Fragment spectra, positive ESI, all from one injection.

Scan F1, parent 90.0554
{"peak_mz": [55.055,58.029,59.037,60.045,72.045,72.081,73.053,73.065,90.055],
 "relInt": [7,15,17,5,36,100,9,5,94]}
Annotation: Best ion formula, uncertain: C3H8NO2+. Retention 10.4 min.

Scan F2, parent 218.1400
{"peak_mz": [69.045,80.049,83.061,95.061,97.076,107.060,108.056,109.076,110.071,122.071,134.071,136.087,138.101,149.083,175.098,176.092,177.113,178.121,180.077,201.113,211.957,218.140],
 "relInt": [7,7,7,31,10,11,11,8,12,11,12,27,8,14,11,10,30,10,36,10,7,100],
 "annotation": ["C3H5N2+ (loss of C8H11N3)","C5H6N+ (loss of C6H10N4)","C4H7N2+ (loss of C7H9N3)","C5H7N2+ (loss of C6H9N3)","C5H9N2+ (loss of C6H7N3)","C6H7N2+ (loss of C5H9N3)","C5H6N3+ (loss of C6H10N2)","C6H9N2+ (loss of C5H7N3)","C5H8N3+ (loss of C6H8N2)","C6H8N3+ (loss of C5H8N2)","C7H8N3+ (loss of C4H8N2)","C7H10N3+ (loss of C4H6N2)","","C7H9N4+ (loss of C4H7N)","C9H11N4+ (loss of C2H5N)","","","C9H14N4+•","","","","precursor"]}
Annotation: Best ion formula, uncertain: C11H16N5+. Retention 10.4 min.

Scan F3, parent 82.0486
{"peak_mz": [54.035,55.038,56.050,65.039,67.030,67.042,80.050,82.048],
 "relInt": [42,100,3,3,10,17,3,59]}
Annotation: Precursor loses HCN to 55.038. No confident formula. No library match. Retention 10.4 min.

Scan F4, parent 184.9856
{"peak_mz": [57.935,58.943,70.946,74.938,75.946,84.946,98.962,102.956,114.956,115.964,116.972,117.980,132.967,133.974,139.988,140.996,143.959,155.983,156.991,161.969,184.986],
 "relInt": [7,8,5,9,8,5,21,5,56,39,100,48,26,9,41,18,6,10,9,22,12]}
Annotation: Likely inorganic or metal-containing ion. Retention 10.4 min.

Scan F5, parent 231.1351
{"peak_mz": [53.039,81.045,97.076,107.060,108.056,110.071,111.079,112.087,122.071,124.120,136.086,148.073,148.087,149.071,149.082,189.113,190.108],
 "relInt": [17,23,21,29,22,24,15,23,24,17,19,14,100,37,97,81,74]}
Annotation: Candidate ion formulas, none certain: C11H15N6+ (score 0.61, explains 77%). Under C11H15N6+: fragment formulas: 190.108 C9H12N5+, 189.113 C10H13N4+, 149.082 C7H9N4+, 148.087 C8H10N3+, 122.071 C6H8N3+, 112.087 C5H10N3+, 110.071 C5H8N3+, 108.056 C5H6N3+, 107.060 C6H7N2+, 97.076 C5H9N2+, 81.045 C4H5N2+, 53.039 C4H5+. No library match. Retention 10.5 min.

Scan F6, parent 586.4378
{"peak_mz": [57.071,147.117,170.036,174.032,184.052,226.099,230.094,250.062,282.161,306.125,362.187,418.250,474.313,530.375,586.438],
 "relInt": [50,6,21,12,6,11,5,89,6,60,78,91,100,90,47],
 "annotation": ["C4H9+","C11H15+","","C6H9NO3P+","","","C10H17NO3P+","C12H13NO3P+","","","C20H29NO3P+","C24H37NO3P+ (loss of C12H24)","C28H45NO3P+ (loss of C8H16)","C32H53NO3P+ (loss of C4H8)","precursor"]}
Annotation: C36H61NO3P+; most likely C36H60NO3P as [M+H]+. No structure assigned. Likely class: Benzene and substituted derivatives. Retention 10.5 min.
Structure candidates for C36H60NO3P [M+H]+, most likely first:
  0.11 CCCCN(CCCC)P(=O)(Oc1ccc(C(C)(C)C)cc1C(C)(C)C)Oc1ccc(C(C)(C)C)cc1C(C)(C)C (in silico)
  0.03 CC(C)(C)c1cc(C(C)(C)C)c(OP(N)(=O)Oc2c(C(C)(C)C)cc(C(C)(C)C)cc2C(C)(C)C)c(C(C)(C)C)c1 (in silico)
  0.86 something else

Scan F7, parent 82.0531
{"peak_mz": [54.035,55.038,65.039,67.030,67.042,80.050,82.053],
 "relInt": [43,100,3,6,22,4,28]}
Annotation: By mass alone: 67.030 C3H3N2+, 54.035 C3H4N+. No confident formula. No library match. Retention 10.5 min.

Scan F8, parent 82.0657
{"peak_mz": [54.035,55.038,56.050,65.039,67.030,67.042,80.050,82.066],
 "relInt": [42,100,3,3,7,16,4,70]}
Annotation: C5H8N+; most likely C5H7N as [M+H]+. No structure assigned. Retention 10.4 min.

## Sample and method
Acquired on: Q Exactive Plus
Preparation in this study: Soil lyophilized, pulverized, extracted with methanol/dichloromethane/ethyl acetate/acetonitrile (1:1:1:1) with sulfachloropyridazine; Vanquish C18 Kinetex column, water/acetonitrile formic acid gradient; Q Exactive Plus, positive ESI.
Sample metadata: state: CA; method: C18 reverse phase, positive mode, Q Exactive Plus; extract: methanol/dichloromethane/ethyl acetate/acetonitrile 1:1:1:1; material: backyard soil; setting: city: Ladera Ranch
Study: Universtiy of Oklahoma USA soils 2019
